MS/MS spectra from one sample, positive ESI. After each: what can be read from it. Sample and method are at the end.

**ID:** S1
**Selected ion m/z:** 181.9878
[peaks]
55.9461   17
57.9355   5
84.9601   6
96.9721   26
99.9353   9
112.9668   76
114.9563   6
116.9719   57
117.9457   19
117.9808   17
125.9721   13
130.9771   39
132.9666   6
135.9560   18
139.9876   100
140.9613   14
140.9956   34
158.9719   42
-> Likely inorganic or metal-containing ion. Estimated probability 0.80. Observed at 8.4 min.

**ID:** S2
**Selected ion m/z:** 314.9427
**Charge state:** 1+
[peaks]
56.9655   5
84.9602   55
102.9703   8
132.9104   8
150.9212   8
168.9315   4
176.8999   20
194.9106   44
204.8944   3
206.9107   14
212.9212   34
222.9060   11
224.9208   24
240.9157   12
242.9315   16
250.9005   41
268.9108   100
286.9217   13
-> Likely inorganic or metal-containing ion. Estimated probability 0.80. Observed at 8.4 min.

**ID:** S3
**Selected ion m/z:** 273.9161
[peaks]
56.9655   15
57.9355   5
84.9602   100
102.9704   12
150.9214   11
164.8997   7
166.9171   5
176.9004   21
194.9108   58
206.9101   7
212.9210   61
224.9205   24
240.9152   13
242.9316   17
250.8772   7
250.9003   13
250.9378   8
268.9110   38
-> Likely inorganic or metal-containing ion. Estimated probability 0.80. Observed at 8.4 min.

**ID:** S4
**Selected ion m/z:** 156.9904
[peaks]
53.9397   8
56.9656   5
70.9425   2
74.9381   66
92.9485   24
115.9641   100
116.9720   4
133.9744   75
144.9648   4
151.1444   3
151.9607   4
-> Likely inorganic or metal-containing ion. Estimated probability 0.80. Observed at 8.4 min.

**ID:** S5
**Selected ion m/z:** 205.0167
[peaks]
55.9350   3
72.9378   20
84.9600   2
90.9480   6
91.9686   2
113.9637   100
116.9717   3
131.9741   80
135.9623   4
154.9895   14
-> Likely inorganic or metal-containing ion. Estimated probability 0.80. Observed at 8.4 min.

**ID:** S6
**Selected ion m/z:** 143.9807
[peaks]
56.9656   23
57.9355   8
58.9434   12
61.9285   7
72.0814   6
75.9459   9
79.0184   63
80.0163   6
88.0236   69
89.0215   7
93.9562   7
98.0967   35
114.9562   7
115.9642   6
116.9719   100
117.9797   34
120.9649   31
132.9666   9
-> Likely inorganic or metal-containing ion. This scan alone may not settle the call. Estimated probability 0.75. Observed at 8.4 min.

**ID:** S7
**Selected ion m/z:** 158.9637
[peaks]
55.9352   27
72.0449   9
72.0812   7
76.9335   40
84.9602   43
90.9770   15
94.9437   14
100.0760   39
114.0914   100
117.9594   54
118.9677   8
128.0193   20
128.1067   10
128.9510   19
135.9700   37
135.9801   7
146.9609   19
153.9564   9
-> Likely inorganic or metal-containing ion. This scan alone may not settle the call. Estimated probability 0.78. Observed at 8.4 min.

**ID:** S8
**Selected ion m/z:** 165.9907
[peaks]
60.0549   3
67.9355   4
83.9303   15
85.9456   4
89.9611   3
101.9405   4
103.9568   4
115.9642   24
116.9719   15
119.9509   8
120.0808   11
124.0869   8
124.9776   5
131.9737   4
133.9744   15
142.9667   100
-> Likely inorganic or metal-containing ion. Estimated probability 0.80. Observed at 8.4 min.

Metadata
MS platform: Orbitrap
Run type: pooled QC
Repository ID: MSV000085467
